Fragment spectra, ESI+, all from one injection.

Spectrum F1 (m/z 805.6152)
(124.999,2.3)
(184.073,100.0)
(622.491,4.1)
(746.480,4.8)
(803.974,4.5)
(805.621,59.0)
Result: C47H86N2O6P+; most likely C47H85N2O6P as [M+H]+. No structure assigned. (p = 0.89). RT = 6.2 min.
Peak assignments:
  184.073: C5H15NO4P+
  622.491: C37H69NO4P+ loss of C10H17NO2
  805.621: precursor

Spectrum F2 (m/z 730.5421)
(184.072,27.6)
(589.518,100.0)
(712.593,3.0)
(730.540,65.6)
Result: Ion formula probably C40H77NO8P+. (p = 0.87). RT = 6.8 min.
Peak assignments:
  184.072: C5H15NO4P+
  589.518: C38H69O4+ loss of C2H8NO4P
  730.540: precursor

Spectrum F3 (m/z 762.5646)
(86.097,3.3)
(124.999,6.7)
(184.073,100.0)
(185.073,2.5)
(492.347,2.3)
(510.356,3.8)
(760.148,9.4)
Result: Tentatively the lipid PC 33:1;O (C41H81NO9P, [M]+). (p = 0.86). RT = 7.3 min.
Peak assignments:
  124.999: C2H6O4P+
  184.073: C5H15NO4P+

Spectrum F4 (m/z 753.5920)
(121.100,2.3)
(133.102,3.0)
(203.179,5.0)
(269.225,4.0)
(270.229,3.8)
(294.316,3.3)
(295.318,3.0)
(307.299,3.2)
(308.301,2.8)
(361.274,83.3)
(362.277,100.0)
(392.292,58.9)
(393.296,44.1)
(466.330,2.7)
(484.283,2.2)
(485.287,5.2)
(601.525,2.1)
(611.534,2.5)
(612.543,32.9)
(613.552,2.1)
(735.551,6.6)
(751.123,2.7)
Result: Candidate ion formulas, none certain: C43H82N2O6P+ (score 0.12, explains 92%). RT = 7.4 min

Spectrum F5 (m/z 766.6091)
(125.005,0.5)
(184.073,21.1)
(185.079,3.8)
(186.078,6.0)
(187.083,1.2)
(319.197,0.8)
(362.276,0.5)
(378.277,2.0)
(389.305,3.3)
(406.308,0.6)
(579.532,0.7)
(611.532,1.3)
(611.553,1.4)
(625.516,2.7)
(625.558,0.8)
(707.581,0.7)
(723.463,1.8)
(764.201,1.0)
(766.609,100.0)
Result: Ion formula probably C43H86NNaO6P+. Another ion of the same compound would help confirm this. (p = 0.56). RT = 7.4 min.
Peak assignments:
  389.305: C25H41O3+
  766.609: precursor

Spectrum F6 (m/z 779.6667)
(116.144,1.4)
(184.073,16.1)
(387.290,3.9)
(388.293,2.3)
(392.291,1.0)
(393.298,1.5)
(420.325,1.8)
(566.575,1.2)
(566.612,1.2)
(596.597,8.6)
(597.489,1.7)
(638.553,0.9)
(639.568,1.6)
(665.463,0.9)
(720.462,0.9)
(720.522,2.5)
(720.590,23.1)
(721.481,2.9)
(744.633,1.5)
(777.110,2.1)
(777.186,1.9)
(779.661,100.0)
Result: Neutral losses: C3H9N to 720.590. Low-mass fragments fit 116.144 C7H18N+. RT = 7.6 min

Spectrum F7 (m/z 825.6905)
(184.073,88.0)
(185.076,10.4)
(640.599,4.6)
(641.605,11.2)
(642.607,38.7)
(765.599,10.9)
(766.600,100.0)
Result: Likely the lipid SM 41:0;O2 (C46H95N2O6P, [M+Na]+). (p = 0.88). RT = 8.0 min.
Peak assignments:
  766.600: C43H86NNaO6P+ loss of C3H9N

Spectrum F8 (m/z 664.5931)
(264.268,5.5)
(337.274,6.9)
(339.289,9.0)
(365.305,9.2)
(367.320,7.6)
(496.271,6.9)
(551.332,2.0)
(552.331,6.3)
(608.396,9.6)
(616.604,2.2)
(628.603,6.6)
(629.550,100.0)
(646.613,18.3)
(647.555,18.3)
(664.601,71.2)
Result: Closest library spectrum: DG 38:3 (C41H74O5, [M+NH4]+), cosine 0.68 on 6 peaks; too weak to name it. Candidate ion formulas, none certain: C41H78NO5+ (score 0.15, explains 57%). Neutral losses: H2O + NH3 to 629.550. RT = 8.2 min

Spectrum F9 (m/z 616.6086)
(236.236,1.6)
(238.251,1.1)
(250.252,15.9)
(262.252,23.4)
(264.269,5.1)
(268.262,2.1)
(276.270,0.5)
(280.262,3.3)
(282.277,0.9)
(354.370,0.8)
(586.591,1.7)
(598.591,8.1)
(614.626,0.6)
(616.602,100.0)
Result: Tentatively the lipid Cer 41:2;O2 (C41H79NO3, [M+H-H2O]+). (p = 0.66). RT = 8.3 min.
Peak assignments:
  236.236: C16H30N+
  238.251: C16H32N+
  250.252: C17H32N+
  262.252: C18H32N+
  264.269: C18H34N+
  268.262: C17H34NO+
  280.262: C18H34NO+
  586.591: C40H76NO+ loss of CH2O
  598.591: C41H76NO+ loss of H2O
  616.602: precursor

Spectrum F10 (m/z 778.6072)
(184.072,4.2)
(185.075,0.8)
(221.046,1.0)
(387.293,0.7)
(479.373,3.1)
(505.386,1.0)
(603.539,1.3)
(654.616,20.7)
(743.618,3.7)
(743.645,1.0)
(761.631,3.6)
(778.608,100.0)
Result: Ion formula probably C44H86NNaO6P+. Another ion of the same compound would help confirm this. (p = 0.87). RT = 8.4 min.
Peak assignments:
  654.616: C42H81NNaO2+ loss of C2H5O4P
  778.608: precursor

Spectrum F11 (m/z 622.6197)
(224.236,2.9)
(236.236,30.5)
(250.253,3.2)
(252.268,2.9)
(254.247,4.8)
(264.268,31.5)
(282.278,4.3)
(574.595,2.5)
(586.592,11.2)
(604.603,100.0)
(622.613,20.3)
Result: Tentatively the lipid Cer 40:1;O2 (C40H79NO3, [M+H]+). (p = 0.52). RT = 8.5 min.
Peak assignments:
  236.236: C16H30N+
  254.247: C16H32NO+
  264.268: C18H34N+
  282.278: C18H36NO+
  586.592: C40H76NO+ loss of 2 H2O
  604.603: C40H78NO2+ loss of H2O
  622.613: precursor

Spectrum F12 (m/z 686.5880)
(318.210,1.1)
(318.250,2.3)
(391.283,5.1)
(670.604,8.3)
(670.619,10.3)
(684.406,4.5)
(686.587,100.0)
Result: Ion formula probably C42H81KNO3+. Another ion of the same compound would help confirm this. RT = 8.6 min

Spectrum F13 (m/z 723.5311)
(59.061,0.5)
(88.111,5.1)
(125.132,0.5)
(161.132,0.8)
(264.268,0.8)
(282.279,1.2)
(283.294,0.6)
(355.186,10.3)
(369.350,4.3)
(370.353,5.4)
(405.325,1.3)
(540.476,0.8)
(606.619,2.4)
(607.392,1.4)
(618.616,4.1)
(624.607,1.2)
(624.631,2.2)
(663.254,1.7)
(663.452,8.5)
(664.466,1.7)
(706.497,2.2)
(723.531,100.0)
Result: Neutral losses: NH3 to 706.497. Low-mass fragments fit 161.132 C12H17+, 125.132 C9H17+, 88.111 C5H14N+. RT = 8.6 min

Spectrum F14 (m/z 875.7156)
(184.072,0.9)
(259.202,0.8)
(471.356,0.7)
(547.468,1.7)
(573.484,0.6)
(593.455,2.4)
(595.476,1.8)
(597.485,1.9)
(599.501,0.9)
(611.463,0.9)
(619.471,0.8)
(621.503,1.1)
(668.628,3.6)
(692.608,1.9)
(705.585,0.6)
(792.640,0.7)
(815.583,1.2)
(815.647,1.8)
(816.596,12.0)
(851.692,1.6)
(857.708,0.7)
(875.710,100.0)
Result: Ion formula probably C57H95O6+. RT = 8.7 min

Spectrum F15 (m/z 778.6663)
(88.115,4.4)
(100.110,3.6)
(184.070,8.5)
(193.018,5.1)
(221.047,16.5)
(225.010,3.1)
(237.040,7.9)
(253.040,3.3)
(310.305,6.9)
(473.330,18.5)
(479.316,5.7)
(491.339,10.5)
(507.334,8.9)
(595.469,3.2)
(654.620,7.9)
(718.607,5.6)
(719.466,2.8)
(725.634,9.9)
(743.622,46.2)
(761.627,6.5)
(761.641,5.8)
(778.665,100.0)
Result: Neutral losses: NH3 to 761.641, H2O + NH3 to 743.622. Low-mass fragments fit 100.110 C6H14N+. RT = 8.8 min

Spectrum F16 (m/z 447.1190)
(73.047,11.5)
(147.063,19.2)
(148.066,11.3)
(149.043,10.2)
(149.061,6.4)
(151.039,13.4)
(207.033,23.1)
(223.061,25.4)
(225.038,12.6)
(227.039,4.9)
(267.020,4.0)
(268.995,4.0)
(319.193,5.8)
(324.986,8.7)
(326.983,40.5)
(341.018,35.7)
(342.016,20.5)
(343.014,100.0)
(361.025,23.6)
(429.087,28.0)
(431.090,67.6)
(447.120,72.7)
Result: Reads as metal adduct ion. (p = 0.56). RT = 8.9 min

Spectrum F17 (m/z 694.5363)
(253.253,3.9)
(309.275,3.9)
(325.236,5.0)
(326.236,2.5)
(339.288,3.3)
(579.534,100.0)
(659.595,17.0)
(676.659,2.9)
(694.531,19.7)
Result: Composition C37H77NO8P+; not identified further. RT = 8.9 min

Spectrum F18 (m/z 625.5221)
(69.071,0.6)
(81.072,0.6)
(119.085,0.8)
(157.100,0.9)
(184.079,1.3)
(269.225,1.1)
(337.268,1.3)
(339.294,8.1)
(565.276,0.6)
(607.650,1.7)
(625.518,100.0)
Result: Low-mass fragments fit 157.100 C12H13+, 119.085 C9H11+. RT = 9.1 min

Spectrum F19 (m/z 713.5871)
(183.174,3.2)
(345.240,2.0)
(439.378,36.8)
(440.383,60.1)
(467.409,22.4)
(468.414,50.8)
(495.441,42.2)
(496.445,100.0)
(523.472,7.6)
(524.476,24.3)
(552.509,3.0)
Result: Ion formula probably C47H78NaO3+. Another ion of the same compound would help confirm this. Much of the strong signal is not assigned to this ion. RT = 9.4 min

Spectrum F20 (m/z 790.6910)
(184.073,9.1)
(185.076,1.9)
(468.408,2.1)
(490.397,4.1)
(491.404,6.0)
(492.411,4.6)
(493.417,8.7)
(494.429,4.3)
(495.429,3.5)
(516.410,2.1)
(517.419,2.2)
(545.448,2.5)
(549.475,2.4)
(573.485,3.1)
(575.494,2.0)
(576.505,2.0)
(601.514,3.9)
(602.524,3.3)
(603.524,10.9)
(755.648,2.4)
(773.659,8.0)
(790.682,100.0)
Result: Neutral losses: NH3 to 773.659, H2O + NH3 to 755.648. RT = 9.5 min

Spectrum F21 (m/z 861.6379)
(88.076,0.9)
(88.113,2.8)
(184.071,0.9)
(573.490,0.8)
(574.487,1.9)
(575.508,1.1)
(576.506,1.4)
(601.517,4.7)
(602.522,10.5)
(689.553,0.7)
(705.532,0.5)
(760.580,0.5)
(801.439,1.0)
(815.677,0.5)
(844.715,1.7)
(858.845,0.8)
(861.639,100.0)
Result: Low-mass fragments fit 88.113 C5H14N+, 88.076 C4H10NO+. RT = 9.6 min

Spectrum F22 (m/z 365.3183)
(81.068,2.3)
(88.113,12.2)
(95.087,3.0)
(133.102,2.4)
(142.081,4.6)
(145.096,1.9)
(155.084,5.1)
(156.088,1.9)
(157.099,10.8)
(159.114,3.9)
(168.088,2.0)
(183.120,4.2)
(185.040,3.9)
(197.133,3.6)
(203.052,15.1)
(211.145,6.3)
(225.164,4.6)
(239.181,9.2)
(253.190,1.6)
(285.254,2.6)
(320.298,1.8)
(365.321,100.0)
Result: Low-mass fragments fit 145.096 C6H13N2O2+, 133.102 C10H13+, 88.113 C5H14N+. RT = 9.9 min

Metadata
Preparation in this study: Serum lipid extraction.
Run details: run type: pooled QC; method: LC-QTOF positive mode
Project: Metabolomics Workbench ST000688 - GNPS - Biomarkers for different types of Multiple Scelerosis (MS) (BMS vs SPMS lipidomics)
